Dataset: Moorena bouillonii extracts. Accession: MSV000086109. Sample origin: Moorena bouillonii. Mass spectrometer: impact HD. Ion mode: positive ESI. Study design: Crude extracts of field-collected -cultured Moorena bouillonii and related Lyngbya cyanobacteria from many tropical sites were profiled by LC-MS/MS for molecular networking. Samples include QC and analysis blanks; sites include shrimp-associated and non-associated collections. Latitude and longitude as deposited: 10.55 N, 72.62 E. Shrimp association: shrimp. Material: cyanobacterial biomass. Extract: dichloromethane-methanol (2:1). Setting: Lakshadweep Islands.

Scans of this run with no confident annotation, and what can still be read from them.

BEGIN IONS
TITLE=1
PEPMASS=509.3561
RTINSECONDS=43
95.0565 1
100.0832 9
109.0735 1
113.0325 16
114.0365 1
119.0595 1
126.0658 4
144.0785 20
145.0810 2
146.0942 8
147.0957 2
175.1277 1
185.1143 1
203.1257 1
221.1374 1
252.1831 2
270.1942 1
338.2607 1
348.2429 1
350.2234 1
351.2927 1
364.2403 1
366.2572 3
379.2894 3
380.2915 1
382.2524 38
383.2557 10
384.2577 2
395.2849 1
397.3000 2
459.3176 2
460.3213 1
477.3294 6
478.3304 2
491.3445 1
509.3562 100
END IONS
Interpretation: Mass differences fit CH4O to 477.3294. Fragments with one fitting formula: 126.0658 C5H8N3O+. No confident formula. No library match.

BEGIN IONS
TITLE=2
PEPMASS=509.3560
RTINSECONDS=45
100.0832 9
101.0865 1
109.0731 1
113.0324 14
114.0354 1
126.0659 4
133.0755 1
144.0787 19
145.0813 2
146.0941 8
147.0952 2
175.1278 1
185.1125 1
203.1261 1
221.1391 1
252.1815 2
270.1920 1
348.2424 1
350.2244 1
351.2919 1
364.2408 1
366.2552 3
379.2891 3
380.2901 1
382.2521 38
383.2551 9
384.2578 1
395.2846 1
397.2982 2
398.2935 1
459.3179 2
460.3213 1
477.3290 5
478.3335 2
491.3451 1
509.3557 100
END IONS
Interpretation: Mass differences fit CH4O to 477.3290. Fragments with one fitting formula: 126.0659 C5H8N3O+. No confident formula. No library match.

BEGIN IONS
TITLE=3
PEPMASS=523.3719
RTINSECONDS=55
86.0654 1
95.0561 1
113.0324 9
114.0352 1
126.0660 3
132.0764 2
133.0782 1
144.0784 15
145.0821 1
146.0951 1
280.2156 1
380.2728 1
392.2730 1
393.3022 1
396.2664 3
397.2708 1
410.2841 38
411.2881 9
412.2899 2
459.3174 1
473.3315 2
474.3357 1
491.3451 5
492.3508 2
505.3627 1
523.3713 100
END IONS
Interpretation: Mass differences fit CH4O to 491.3451. Fragments with one fitting formula: 126.0660 C5H8N3O+. No confident formula. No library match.

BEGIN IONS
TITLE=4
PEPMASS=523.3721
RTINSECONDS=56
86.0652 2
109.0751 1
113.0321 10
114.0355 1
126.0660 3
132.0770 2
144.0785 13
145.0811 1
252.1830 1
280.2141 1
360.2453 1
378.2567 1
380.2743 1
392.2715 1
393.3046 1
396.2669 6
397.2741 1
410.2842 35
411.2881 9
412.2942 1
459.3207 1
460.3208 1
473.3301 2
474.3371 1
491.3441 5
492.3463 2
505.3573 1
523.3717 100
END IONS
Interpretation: Mass differences fit CH4O to 491.3441. Fragments with one fitting formula: 126.0660 C5H8N3O+. No confident formula. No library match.

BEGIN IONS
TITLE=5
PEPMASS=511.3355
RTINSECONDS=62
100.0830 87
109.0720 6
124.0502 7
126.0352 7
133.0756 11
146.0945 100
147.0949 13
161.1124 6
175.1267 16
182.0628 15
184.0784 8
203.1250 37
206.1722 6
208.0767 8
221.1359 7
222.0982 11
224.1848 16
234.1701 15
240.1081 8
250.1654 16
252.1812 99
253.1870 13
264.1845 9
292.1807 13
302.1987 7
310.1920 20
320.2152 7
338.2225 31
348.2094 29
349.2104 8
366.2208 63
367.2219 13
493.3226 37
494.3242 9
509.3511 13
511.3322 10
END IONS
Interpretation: Fragments with one fitting formula: 133.0756 C8H9N2+, 124.0502 C5H6N3O+. No confident formula. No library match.

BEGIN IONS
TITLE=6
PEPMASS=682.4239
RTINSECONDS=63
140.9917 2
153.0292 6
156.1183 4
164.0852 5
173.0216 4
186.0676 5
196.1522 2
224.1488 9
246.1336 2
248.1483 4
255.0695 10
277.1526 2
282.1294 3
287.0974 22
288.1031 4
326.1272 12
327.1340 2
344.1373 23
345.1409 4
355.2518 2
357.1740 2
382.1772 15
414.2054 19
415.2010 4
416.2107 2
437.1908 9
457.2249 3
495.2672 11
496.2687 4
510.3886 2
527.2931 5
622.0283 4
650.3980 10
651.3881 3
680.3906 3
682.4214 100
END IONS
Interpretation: Mass differences fit CH4O to 650.3980. Fragments with one fitting formula: 153.0292 C6H5N2O3+. No confident formula. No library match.

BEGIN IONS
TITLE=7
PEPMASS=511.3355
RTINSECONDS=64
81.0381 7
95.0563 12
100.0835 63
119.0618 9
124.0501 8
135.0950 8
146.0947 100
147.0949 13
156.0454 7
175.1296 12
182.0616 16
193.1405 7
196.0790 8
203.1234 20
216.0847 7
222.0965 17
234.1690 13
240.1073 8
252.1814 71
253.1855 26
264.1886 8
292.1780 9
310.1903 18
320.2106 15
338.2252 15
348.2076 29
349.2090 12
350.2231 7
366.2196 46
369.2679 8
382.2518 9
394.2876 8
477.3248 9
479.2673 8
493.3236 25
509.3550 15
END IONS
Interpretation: Mass differences fit H2O to 493.3236. Fragments with one fitting formula: 124.0501 C5H6N3O+. No confident formula. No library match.

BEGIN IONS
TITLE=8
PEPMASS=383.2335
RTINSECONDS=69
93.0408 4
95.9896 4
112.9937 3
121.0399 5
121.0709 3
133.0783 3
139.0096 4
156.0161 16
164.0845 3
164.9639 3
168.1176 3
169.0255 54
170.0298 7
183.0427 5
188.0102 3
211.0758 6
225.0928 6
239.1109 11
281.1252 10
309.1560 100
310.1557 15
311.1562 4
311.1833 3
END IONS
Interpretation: Best ion formula, uncertain: C23H31N2O3+. This ion alone may not settle the call. Much of the strong signal is not assigned to this ion.

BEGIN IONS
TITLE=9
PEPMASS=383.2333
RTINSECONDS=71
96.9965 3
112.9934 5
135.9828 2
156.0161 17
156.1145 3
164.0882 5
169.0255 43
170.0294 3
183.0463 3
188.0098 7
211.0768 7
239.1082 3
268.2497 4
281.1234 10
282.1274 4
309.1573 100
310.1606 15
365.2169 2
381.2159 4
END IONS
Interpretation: Best ion formula, uncertain: C23H31N2O3+. This ion alone may not settle the call.

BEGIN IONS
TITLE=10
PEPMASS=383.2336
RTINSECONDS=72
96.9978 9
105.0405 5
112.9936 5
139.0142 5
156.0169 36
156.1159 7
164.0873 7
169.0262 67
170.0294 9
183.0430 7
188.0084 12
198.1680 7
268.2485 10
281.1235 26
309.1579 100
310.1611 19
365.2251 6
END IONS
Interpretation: Best ion formula, uncertain: C23H31N2O3+. This ion alone may not settle the call. Much of the strong signal is not assigned to this ion.

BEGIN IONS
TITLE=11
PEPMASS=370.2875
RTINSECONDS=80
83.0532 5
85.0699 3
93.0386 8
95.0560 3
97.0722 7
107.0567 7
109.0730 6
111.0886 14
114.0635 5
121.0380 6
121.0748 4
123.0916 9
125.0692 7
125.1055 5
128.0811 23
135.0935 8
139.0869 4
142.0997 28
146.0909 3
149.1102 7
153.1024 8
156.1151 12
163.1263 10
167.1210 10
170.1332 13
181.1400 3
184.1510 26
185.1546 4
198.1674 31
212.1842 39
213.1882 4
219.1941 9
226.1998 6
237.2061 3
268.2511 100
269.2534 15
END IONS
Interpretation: Fragments with one fitting formula: 153.1024 C8H13N2O+, 123.0916 C7H11N2+. No confident formula. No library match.

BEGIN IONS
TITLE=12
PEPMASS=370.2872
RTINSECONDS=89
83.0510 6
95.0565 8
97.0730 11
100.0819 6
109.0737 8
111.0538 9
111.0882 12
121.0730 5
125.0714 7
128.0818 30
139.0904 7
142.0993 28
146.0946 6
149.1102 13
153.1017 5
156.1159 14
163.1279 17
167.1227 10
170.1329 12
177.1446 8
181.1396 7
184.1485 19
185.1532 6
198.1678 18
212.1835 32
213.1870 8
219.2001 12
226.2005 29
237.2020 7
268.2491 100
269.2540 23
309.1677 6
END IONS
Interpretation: Fragments with one fitting formula: 128.0818 C5H10N3O+, 125.0714 C6H9N2O+. No confident formula. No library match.

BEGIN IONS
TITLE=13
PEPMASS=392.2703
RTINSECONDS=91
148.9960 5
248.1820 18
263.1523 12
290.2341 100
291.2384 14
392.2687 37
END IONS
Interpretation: Tentative formulas, best first: C25H34N3O+ (42% of fragment height). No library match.

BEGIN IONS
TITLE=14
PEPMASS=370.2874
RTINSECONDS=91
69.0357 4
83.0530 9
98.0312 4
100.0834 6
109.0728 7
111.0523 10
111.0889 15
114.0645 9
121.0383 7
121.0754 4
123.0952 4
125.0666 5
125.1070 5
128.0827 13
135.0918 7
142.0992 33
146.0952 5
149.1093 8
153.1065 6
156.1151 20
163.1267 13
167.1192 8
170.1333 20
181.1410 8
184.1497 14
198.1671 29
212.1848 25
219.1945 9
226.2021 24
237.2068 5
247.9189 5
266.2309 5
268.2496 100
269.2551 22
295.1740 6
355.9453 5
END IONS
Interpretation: Fragments with one fitting formula: 135.0918 C8H11N2+, 125.1070 C7H13N2+. No confident formula. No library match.

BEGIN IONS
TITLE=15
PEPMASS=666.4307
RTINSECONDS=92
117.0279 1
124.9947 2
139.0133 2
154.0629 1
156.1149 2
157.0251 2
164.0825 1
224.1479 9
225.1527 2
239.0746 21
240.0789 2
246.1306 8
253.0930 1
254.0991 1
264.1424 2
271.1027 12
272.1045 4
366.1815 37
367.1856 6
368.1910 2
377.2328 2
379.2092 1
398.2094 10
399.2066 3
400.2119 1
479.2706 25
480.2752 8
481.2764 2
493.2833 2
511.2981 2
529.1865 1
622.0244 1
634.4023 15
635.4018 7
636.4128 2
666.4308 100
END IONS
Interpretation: Mass differences fit CH4O to 634.4023. Fragments with one fitting formula: 139.0133 C5H3N2O3+. No confident formula. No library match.

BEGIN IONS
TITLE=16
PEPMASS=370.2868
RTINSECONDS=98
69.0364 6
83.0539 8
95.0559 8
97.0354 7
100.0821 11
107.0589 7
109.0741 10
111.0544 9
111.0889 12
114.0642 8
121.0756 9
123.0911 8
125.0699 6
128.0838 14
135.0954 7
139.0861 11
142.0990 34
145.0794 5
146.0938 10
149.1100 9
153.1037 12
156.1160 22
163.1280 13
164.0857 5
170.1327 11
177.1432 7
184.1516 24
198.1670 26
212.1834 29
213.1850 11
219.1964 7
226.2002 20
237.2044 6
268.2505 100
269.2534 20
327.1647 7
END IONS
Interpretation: Fragments with one fitting formula: 123.0911 C7H11N2+, 121.0756 C7H9N2+. No confident formula. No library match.
